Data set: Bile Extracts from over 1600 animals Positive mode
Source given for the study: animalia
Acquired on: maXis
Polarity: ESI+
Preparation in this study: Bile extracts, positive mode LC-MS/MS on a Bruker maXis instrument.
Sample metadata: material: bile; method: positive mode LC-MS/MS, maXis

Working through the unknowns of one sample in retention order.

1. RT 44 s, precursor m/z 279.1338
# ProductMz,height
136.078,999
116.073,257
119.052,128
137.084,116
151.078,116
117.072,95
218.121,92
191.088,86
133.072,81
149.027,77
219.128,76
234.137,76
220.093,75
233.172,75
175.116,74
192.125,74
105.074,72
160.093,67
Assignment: Best ion formula, uncertain: C14H19N2O4+. Much of the strong signal is not assigned to this ion.

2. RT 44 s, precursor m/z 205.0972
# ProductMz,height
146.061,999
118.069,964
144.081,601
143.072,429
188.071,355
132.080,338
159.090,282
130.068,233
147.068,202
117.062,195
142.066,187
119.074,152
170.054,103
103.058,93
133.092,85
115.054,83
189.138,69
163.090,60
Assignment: Tentatively Tryptophan, NC(Cc1c[nH]c2ccccc12)C(=O)O (C11H12N2O2, [M+H]+). Class: Indoles and derivatives. Estimated probability 0.69.
Annotated peaks: m/z 115.054 C9H7+ (loss of C2H6N2O2); m/z 132.080 C9H10N+ (loss of C2H3NO2); m/z 142.066 C10H8N+ (loss of CH5NO2); m/z 144.081 C10H10N+ (loss of CH3NO2); m/z 146.061 C9H8NO+ (loss of C2H5NO); m/z 159.090 C10H11N2+ (loss of CH2O2); m/z 188.071 C11H10NO2+ (loss of NH3)
Ranked candidates for C11H12N2O2 [M+H]+: 69% Tryptophan, NC(Cc1c[nH]c2ccccc12)C(=O)O; 31% other

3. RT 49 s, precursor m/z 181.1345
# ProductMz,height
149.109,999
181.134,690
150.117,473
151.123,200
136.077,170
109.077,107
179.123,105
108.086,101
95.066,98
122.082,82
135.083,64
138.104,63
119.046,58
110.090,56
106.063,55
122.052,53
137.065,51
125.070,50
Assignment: Losses from the precursor: CH4O to 149.109, C2H7N to 136.077. Fragments with one fitting formula: 109.077 C6H9N2+. Candidate ion formulas, none certain: C10H17N2O+ 0.25.

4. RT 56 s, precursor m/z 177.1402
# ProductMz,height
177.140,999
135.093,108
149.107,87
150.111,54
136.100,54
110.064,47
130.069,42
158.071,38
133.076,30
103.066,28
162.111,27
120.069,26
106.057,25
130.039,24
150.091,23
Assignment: Losses from the precursor: C3H6 to 135.093.

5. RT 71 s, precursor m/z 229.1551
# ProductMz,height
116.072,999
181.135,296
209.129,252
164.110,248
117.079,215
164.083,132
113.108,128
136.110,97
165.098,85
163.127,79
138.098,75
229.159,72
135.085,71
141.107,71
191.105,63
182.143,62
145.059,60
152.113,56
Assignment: Fragments with one fitting formula: 145.059 C5H9N2O3+, 116.072 C5H10NO2+, 113.108 C6H13N2+. Candidate ion formulas, none certain: C11H21N2O3+ 0.39.

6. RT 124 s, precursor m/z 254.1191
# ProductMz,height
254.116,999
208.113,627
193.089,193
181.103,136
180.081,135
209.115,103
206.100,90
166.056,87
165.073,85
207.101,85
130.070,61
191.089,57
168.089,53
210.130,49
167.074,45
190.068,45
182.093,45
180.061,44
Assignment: Ion C16H16NO2+, likely [M+H]+ of C16H15NO2; structure open. This scan alone may not settle the call. Estimated probability 0.75.
Annotated peaks: m/z 180.081 C13H10N+ (loss of C3H6O2); m/z 181.103 C14H13+ (loss of C2H3NO2); m/z 190.068 C14H8N+ (loss of C2H8O2); m/z 208.113 C15H14N+ (loss of CH2O2); m/z 210.130 C15H16N+ (loss of CO2); m/z 254.116 precursor

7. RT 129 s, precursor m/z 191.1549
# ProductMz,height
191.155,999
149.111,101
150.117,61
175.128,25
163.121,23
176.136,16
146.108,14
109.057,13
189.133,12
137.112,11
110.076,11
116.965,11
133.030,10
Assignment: Best ion formula, uncertain: C12H19N2+. This spectrum alone may not be enough to confirm it.

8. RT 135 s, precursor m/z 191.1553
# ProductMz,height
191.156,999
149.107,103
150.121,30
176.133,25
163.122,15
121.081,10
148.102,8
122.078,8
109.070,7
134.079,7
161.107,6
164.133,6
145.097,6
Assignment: Losses from the precursor: C3H6 to 149.107. Candidate ion formulas, none certain: C12H19N2+ 0.28.

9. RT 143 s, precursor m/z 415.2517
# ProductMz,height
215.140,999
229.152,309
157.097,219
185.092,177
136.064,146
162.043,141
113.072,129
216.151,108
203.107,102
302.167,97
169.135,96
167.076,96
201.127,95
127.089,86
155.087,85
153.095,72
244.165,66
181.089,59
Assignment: Ion C19H35N4O6+, likely [M+H]+ of C19H34N4O6; structure open. This scan alone may not settle the call. Estimated probability 0.87.
Annotated peaks: m/z 113.072 C5H9N2O+; m/z 127.089 C6H11N2O+; m/z 155.087 C12H11+; m/z 157.097 C7H13N2O2+; m/z 169.135 C9H17N2O+; m/z 185.092 C8H13N2O3+; m/z 201.127 C14H17O+; m/z 203.107 C13H15O2+; m/z 215.140 C10H19N2O3+; m/z 216.151 C13H18N3+; m/z 244.165 C11H22N3O3+
Ranked candidates for C19H34N4O6 [M+H]+: 4% CC(C)C(NC(=O)C1CCCN1C(=O)C(NC(=O)C(N)C(C)O)C(C)C)C(=O)O (in silico); 3% CCC(C)C(NC(=O)C(N)CO)C(=O)N1CCCC1C(=O)NC(C(=O)O)C(C)C (in silico); 3% CC(C)CC(NC(=O)C(N)CO)C(=O)N1CCCC1C(=O)NC(C(=O)O)C(C)C (in silico); 90% other

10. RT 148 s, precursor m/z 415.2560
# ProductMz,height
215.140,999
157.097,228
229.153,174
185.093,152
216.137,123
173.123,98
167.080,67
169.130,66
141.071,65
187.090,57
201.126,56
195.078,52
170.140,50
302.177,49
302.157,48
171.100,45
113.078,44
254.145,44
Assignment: Ion C19H35N4O6+, likely [M+H]+ of C19H34N4O6; structure open. This scan alone may not settle the call. Estimated probability 0.84.
Annotated peaks: m/z 141.071 C11H9+; m/z 157.097 C7H13N2O2+; m/z 185.093 C8H13N2O3+; m/z 195.078 C9H11N2O3+; m/z 215.140 C10H19N2O3+; m/z 229.153 C11H21N2O3+; m/z 302.157 C14H24NO6+; m/z 302.177 C18H24NO3+
Ranked candidates for C19H34N4O6 [M+H]+: 4% CC(C)C(NC(=O)C1CCCN1C(=O)C(NC(=O)C(N)C(C)O)C(C)C)C(=O)O (in silico); 3% CCC(C)C(NC(=O)C(N)CO)C(=O)N1CCCC1C(=O)NC(C(=O)O)C(C)C (in silico); 3% CC(C)CC(NC(=O)C(N)CO)C(=O)N1CCCC1C(=O)NC(C(=O)O)C(C)C (in silico); 90% other

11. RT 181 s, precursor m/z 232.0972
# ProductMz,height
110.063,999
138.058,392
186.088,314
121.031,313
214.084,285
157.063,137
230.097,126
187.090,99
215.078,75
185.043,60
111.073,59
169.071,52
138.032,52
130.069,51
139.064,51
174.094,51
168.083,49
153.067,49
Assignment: The ion is C13H14NO3+. This scan alone may not settle the call. Much of the strong signal is not assigned to this ion.

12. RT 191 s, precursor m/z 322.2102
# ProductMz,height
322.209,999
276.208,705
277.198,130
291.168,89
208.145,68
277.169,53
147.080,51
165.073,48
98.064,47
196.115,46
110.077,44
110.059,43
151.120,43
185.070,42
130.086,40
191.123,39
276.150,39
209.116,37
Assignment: Losses from the precursor: CH5N to 291.168, CH2O2 to 276.208. Candidate ion formulas, none certain: C17H28N3O3+ 0.24.

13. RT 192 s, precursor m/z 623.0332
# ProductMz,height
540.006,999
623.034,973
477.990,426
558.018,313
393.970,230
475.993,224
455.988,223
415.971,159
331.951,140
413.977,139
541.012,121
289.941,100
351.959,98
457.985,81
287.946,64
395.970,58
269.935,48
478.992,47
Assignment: Candidate ion formulas, none certain: C21H19O22+ 0.15.

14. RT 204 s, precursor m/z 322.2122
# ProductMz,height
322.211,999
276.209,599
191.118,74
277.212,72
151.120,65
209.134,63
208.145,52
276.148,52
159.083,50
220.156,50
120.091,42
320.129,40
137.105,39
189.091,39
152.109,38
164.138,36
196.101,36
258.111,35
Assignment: Losses from the precursor: CH2O2 to 276.209. Candidate ion formulas, none certain: C17H28N3O3+ 0.71. Top candidate: [M+H]+ of C17H27N3O3. Under C17H28N3O3+: main product ions: 276.209 C16H26N3O+, 209.134 C16H17+, 208.145 C11H18N3O+, 191.118 C11H15N2O+, 189.091 C12H13O2+, 164.138 C6H18N3O2+.

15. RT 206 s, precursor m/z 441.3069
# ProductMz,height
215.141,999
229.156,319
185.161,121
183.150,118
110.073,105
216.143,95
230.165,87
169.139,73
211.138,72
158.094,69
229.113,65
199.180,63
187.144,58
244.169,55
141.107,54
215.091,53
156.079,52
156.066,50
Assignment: Best ion formula, uncertain: C22H41N4O5+. This scan alone may not settle the call. Estimated probability 0.71.
Annotated peaks: m/z 156.066 C7H10NO3+; m/z 156.079 C11H10N+; m/z 183.150 C10H19N2O+; m/z 187.144 C9H19N2O2+; m/z 199.180 C11H23N2O+; m/z 229.156 C11H21N2O3+; m/z 230.165 C14H20N3+

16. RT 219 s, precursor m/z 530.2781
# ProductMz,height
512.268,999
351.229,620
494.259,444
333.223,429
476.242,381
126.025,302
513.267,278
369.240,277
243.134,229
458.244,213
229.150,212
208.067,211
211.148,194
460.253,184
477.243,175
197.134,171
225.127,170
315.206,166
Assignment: Best ion formula, uncertain: C26H44NO8S+. Class: Steroids and steroid derivatives. Estimated probability 0.55.
Annotated peaks: m/z 211.148 C16H19+; m/z 225.127 C16H17O+; m/z 351.229 C24H31O2+; m/z 369.240 C24H33O3+; m/z 476.242 C26H38NO5S+ (loss of 3 H2O); m/z 494.259 C26H40NO6S+ (loss of 2 H2O); m/z 512.268 C26H42NO7S+ (loss of H2O)

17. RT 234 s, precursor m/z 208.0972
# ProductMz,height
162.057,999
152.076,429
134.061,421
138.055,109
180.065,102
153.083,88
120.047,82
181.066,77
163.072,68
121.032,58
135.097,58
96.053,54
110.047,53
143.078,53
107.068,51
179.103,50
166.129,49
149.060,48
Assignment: Losses from the precursor: C2H4 to 180.065, C2H6O to 162.057.

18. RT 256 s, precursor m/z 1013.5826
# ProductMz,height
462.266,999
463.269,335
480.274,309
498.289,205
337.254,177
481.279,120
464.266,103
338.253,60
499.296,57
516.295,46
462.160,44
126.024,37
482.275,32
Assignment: Best ion formula, uncertain: C52H89N2O13S2+. This ion alone may not settle the call. Estimated probability 0.62.

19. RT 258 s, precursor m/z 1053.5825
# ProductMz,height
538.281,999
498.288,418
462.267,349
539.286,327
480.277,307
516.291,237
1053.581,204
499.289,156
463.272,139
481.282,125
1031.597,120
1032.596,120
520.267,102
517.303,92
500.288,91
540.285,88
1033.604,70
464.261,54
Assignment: The ion is C52H90N2NaO14S2+. Class: Steroids and steroid derivatives. Estimated probability 1.00.

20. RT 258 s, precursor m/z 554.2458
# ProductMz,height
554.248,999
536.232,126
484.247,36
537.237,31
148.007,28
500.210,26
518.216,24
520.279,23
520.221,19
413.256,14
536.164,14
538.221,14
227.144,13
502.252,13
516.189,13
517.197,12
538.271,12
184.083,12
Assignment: Best ion formula, uncertain: C29H36N3O8+. This scan alone may not settle the call.

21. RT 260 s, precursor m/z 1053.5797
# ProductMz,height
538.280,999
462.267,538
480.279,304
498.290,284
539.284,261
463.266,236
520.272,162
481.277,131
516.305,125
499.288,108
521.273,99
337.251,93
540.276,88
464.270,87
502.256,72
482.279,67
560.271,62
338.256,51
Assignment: The ion is C52H90N2NaO14S2+. Estimated probability 1.00.
Annotated peaks: m/z 338.256 C16H36NO6+
Ranked candidates for C26H45NO7S [2M+Na]+: 30% Taurocholic acid, CC(CCC(=O)NCCS(=O)(=O)O)C1CCC2C3C(O)CC4CC(O)CCC4(C)C3CC(O)C12C; 5% taurohyocholic acid, CC(CCC(=O)NCCS(=O)(=O)O)C1CCC2C3C(O)C(O)C4CC(O)CCC4(C)C3CCC12C; 65% other

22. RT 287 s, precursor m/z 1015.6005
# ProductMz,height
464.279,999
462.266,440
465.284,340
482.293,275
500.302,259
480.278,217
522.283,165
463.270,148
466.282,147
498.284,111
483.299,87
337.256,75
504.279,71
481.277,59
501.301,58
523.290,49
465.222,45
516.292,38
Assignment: Ion C54H88NaO16+, likely [2M+Na]+ of C27H44O8; structure open. This ion alone may not settle the call. Estimated probability 0.72.

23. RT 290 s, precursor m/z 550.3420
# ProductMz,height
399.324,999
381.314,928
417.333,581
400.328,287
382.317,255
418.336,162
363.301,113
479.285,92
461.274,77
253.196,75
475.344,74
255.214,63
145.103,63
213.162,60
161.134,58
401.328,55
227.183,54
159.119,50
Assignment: The ion is C27H52NO8S+.

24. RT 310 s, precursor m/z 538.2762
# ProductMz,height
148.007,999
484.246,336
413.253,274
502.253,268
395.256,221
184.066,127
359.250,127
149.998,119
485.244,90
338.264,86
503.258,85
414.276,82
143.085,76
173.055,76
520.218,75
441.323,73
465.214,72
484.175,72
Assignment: Best ion formula, uncertain: C26H45NNaO7S+. Class: Steroids and steroid derivatives. Estimated probability 0.78.
Annotated peaks: m/z 148.007 C4H6NO3S+; m/z 149.998 C5H5NNaOS+; m/z 184.066 C5H14NO4S+; m/z 441.323 C25H45O6+ (loss of CNNaOS)

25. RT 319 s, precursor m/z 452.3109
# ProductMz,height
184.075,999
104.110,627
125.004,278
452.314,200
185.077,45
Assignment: Tentatively the lipid LPC O-14:1 (C22H46NO6P, [M+H]+). Estimated probability 0.56.
